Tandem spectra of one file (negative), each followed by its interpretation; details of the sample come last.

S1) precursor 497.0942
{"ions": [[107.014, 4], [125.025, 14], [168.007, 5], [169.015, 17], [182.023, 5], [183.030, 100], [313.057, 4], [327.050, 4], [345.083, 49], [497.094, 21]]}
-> Tentatively COC(=O)c1cc(O)c(O)c(OC2OC(COC(=O)c3cc(O)c(O)c(O)c3)C(O)C(O)C2O)c1 or a related isomer (C21H22O14, [M-H]-). Confidence 0.51. Energy setting: 27.5.
Fragment ions: 497.094 = precursor; 345.083 = C14H17O10- loss of C7H4O4; 313.057 = C13H13O9- loss of C8H8O5; 183.030 = C8H7O5-; 169.015 = C7H5O5-; 125.025 = C6H5O3-

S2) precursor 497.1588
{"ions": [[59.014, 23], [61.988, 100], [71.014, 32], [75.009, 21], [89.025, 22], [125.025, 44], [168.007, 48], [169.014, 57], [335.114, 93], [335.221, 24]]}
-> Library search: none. No formula scored well. By mass alone: 125.025 C6H5O3-, 89.025 C3H5O3-, 75.009 C2H3O3-, 71.014 C3H3O2-, 59.014 C2H3O2-. Possible markers: 89.025 (lactate). Energy setting: 27.5.

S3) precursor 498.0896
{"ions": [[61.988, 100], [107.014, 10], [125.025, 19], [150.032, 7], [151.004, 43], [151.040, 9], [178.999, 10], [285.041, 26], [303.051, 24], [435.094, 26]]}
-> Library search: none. No formula scored well. By mass alone: 151.040 C8H7O3-, 125.025 C6H5O3-. Energy setting: 27.5.

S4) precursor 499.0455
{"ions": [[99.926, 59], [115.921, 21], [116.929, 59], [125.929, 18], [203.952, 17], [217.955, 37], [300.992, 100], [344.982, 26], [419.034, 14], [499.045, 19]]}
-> Reads as inorganic or metal-containing ion. Confidence 0.65. Energy setting: 27.5.

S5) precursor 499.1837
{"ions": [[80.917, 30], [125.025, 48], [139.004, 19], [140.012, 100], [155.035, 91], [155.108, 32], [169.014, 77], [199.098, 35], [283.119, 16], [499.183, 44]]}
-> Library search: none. Formula candidates: C23H31O12- 0.25. By mass alone: 155.108 C9H15O2-, 155.035 C7H7O4-, 125.025 C6H5O3-. Energy setting: 27.5.

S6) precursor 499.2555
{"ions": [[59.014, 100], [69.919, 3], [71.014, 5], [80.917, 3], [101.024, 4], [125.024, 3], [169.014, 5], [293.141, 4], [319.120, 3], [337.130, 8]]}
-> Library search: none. No formula scored well. By mass alone: 71.014 C3H3O2-, 59.014 C2H3O2-. Energy setting: 27.5.

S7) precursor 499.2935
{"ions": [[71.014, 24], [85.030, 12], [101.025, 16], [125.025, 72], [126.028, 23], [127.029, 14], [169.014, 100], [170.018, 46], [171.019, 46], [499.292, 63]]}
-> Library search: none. No formula scored well. By mass alone: 125.025 C6H5O3-, 101.025 C4H5O3-, 85.030 C4H5O2-, 71.014 C3H3O2-. Energy setting: 27.5.

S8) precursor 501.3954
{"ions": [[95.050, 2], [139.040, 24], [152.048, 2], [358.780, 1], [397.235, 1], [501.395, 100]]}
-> Best ion formula, uncertain: C32H53O4-. Confidence 0.53. Energy setting: 27.5.
Fragment ions: 501.395 = precursor; 139.040 = C7H7O3-; 95.050 = C6H7O-

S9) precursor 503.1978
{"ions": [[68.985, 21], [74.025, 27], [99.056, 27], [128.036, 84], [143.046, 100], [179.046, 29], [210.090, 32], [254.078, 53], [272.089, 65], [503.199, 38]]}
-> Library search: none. Formula candidates: C24H31N4O6S- 0.23. By mass alone: 143.046 C5H7N2O3-, 128.036 C5H6NO3-, 99.056 C4H7N2O-, 74.025 C2H4NO2-. Possible markers: 74.025 (glycinate). Energy setting: 27.5.

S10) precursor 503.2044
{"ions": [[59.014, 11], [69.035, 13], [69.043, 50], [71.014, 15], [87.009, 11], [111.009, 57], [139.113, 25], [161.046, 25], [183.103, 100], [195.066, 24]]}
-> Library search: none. No formula scored well. By mass alone: 161.046 C6H9O5-, 139.113 C9H15O-, 111.009 C5H3O3-, 87.009 C3H3O3-, 71.014 C3H3O2-, 69.035 C4H5O-, 59.014 C2H3O2-. Possible markers: 161.046 (hexose fragment). Energy setting: 27.5.

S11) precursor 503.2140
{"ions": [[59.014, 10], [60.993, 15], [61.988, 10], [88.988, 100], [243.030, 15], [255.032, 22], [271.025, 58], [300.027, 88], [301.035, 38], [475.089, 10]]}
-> Best ion formula, uncertain: C23H35O12-. Confidence 0.82. Energy setting: 27.5.
Fragment ions: 243.030 = C13H7O5-; 88.988 = C2HO4-; 60.993 = CHO3-; 59.014 = C2H3O2-

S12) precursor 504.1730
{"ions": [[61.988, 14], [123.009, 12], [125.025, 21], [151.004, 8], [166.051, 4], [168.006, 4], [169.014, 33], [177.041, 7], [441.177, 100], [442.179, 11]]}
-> Best ion formula, uncertain: C21H30NO13-. Energy setting: 27.5.

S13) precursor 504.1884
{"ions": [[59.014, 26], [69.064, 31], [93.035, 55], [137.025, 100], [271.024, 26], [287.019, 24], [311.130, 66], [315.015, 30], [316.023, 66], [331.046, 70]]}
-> Best ion formula, uncertain: C25H30NO10-. Confidence 0.59. Energy setting: 27.5.
Fragment ions: 331.046 = C16H11O8- loss of C9H19NO2; 316.023 = C15H8O8-•; 311.130 = C19H19O4- loss of C6H11NO6; 137.025 = C7H5O3-; 93.035 = C6H5O-; 59.014 = C2H3O2-

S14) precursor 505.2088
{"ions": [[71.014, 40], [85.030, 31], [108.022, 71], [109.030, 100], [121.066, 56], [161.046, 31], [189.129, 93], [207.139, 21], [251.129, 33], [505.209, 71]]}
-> Best ion formula, uncertain: C26H33O10-. Confidence 0.61. Energy setting: 27.5.
Fragment ions: 505.209 = precursor; 251.129 = C14H19O4-; 207.139 = C13H19O2-; 189.129 = C13H17O-; 161.046 = C6H9O5-; 121.066 = C8H9O-; 109.030 = C6H5O2-; 108.022 = C6H4O2-•; 85.030 = C4H5O2-; 71.014 = C3H3O2-

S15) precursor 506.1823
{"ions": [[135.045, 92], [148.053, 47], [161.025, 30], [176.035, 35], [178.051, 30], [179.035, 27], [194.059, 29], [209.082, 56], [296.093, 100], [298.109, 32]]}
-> Best ion formula, uncertain: C28H28NO8-. Confidence 0.89. Energy setting: 27.5.
Fragment ions: 298.109 = C17H16NO4-; 296.093 = C17H14NO4-; 209.082 = C11H13O4-; 194.059 = C10H10O4-•; 179.035 = C9H7O4-; 178.051 = C9H8NO3-; 176.035 = C9H6NO3-; 161.025 = C9H5O3-; 148.053 = C9H8O2-•; 135.045 = C8H7O2-

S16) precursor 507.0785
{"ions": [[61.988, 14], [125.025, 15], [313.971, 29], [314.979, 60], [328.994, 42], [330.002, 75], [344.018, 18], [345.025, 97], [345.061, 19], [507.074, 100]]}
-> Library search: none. No formula scored well. Losses from the precursor: C6H10O5 to 345.025. By mass alone: 125.025 C6H5O3-. Energy setting: 27.5.

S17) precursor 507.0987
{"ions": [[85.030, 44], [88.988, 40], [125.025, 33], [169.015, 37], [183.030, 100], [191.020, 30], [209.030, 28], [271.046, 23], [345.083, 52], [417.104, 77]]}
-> Best ion formula, uncertain: C19H23O16-. Confidence 0.59. Energy setting: 27.5.
Fragment ions: 417.104 = C17H21O12- loss of C2H2O4; 345.083 = C14H17O10- loss of C5H6O6; 271.046 = C11H11O8-; 209.030 = C6H9O8-; 191.020 = C6H7O7-; 183.030 = C8H7O5-; 169.015 = C7H5O5-; 125.025 = C6H5O3-; 88.988 = C2HO4-; 85.030 = C4H5O2-

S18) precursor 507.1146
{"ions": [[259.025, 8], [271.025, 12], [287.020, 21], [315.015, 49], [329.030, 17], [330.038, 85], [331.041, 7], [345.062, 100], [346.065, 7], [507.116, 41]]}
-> Tentatively COc1ccc(-c2oc3cc(OC4OC(CO)C(O)C(O)C4O)c(O)c(O)c3c(=O)c2OC)cc1O or a related isomer (C23H24O13, [M-H]-). Confidence 0.52. Energy setting: 27.5.
Fragment ions: 507.116 = precursor; 345.062 = C17H13O8- loss of C6H10O5; 330.038 = C16H10O8-•; 329.030 = C16H9O8- loss of C7H14O5; 259.025 = C13H7O6-

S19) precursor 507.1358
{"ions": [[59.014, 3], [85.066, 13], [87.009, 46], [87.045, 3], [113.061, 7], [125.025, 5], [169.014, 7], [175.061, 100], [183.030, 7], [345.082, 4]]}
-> Best ion formula, uncertain: C20H27O15-. Confidence 0.79. Energy setting: 27.5.
Fragment ions: 183.030 = C8H7O5-; 175.061 = C7H11O5-; 169.014 = C7H5O5-; 125.025 = C6H5O3-; 113.061 = C6H9O2-; 87.009 = C3H3O3-; 85.066 = C5H9O-

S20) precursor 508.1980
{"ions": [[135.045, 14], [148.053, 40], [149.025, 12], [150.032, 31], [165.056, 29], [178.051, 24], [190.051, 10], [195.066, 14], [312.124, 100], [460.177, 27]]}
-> Tentatively Erythro-canabisine H, COc1cc(C(O)C(CO)Oc2ccc(C=CC(=O)NCCc3ccc(O)cc3)cc2OC)ccc1O (C28H31NO8, [M-H]-). Confidence 0.66. Energy setting: 27.5.
Ranked candidates for C28H31NO8 [M-H]-: Erythro-canabisine H, COc1cc(C(O)C(CO)Oc2ccc(C=CC(=O)NCCc3ccc(O)cc3)cc2OC)ccc1O: 0.66; other: 0.34
Fragment ions: 460.177 = C27H26NO6- loss of CH4O2; 312.124 = C18H18NO4- loss of C10H12O4; 195.066 = C10H11O4-; 190.051 = C10H8NO3-; 178.051 = C9H8NO3-; 165.056 = C9H9O3-; 150.032 = C8H6O3-•; 149.025 = C8H5O3-; 148.053 = C9H8O2-•; 135.045 = C8H7O2-

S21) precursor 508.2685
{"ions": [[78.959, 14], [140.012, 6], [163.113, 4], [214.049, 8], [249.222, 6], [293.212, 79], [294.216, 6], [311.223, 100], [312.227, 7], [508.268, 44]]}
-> Tentatively the lipid LPE 18:2;O2 (C23H44NO9P, [M-H]-). Confidence 0.63. Energy setting: 27.5.
Fragment ions: 508.268 = precursor; 311.223 = C18H31O4- loss of C5H12NO5P; 293.212 = C18H29O3-; 249.222 = C17H29O-; 214.049 = C5H13NO6P-; 163.113 = C11H15O-; 140.012 = C2H7NO4P-; 78.959 = O3P-

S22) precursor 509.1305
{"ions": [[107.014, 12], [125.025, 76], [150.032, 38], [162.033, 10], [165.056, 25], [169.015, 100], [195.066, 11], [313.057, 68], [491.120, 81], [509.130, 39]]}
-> Tentatively COc1cc(C2OC3C(OC2CO)OC(COC(=O)c2cc(O)c(O)c(O)c2)C(O)C3O)ccc1O or a related isomer (C23H26O13, [M-H]-). Confidence 0.52. Energy setting: 27.5.
Ranked candidates for C23H26O13 [M-H]-: COc1cc(C2OC3C(OC2CO)OC(COC(=O)c2cc(O)c(O)c(O)c2)C(O)C3O)ccc1O: 0.32; COc1cc(C2OC3C(OC2COC(=O)c2cc(O)c(O)c(O)c2)OC(CO)C(O)C3O)ccc1O: 0.06; other: 0.62
Fragment ions: 509.130 = precursor; 491.120 = C23H23O12- loss of H2O; 313.057 = C13H13O9- loss of C10H12O4; 195.066 = C10H11O4-; 169.015 = C7H5O5-; 165.056 = C9H9O3-; 162.033 = C9H6O3-•; 150.032 = C8H6O3-•; 125.025 = C6H5O3-

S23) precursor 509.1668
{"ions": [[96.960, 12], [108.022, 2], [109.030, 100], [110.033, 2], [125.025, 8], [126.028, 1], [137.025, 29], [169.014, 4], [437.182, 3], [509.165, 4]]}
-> Ion C24H29O12-, likely [M-H]- of C24H30O12; structure open. Confidence 0.87. Energy setting: 27.5.
Fragment ions: 509.165 = precursor; 137.025 = C7H5O3-; 125.025 = C6H5O3-; 109.030 = C6H5O2-

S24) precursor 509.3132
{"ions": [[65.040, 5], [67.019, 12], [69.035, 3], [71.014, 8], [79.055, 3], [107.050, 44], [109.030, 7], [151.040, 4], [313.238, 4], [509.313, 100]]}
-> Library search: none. Formula candidates: C28H45O8- 0.68. If right, neutral C28H46O8, [M-H]-. If C28H45O8-: fragments: 313.238 C18H33O4-, 151.040 C8H7O3-, 109.030 C6H5O2-, 107.050 C7H7O-, 79.055 C6H7-, 71.014 C3H3O2-, 69.035 C4H5O-, 67.019 C4H3O-, 65.040 C5H5-. Energy setting: 27.5.

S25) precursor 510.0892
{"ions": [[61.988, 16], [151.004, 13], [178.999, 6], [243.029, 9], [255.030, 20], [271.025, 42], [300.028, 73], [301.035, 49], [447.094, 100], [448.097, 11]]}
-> Best ion formula, uncertain: C21H20NO14-. Confidence 0.58. Energy setting: 27.5.
Fragment ions: 301.035 = C15H9O7-; 300.028 = C15H8O7-•; 243.029 = C13H7O5-

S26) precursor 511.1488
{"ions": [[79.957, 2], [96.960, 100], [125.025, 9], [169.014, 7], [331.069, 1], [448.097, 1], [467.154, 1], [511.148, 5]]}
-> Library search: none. Formula candidates: C20H31O13S- 0.39. By mass alone: 125.025 C6H5O3-. Energy setting: 27.5.

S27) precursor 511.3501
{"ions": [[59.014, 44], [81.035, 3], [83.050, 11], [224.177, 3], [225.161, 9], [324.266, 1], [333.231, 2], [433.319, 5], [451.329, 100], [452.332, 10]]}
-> Best ion formula, uncertain: C26H47N4O6-. Confidence 0.85. Energy setting: 27.5.
Fragment ions: 451.329 = C24H43N4O4- loss of C2H4O2; 433.319 = C24H41N4O3- loss of C2H6O3; 225.161 = C12H21N2O2-; 83.050 = C5H7O-; 59.014 = C2H3O2-

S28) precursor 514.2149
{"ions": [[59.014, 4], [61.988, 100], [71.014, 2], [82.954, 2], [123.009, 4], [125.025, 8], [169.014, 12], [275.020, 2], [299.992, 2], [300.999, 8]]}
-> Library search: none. Formula candidates: C20H36NO14- 0.87. If C20H36NO14-: peaks explained: 169.014 C7H5O5-, 125.025 C6H5O3-, 59.014 C2H3O2-. Energy setting: 27.5.

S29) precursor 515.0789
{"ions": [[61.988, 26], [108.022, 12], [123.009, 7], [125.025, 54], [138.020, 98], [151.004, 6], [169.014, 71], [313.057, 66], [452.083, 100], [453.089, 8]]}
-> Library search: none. Formula candidates: C19H19N2O15- 0.59. If C19H19N2O15-: assigned ions: 313.057 C13H13O9-, 169.014 C7H5O5-, 138.020 C6H4NO3-, 125.025 C6H5O3-. Energy setting: 27.5.

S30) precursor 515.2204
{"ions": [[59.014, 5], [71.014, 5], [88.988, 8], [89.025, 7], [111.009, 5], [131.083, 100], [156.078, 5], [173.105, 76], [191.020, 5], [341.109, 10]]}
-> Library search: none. Formula candidates: C18H35N4O13- 0.46. By mass alone: 173.105 C6H13N4O2-, 156.078 C6H10N3O2-, 131.083 C5H11N2O2-, 89.025 C3H5O3-, 71.014 C3H3O2-, 59.014 C2H3O2-. Energy setting: 27.5.

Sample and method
Source given for the study: Persicaria chinensis
Acquired on: Q Exactive
Study: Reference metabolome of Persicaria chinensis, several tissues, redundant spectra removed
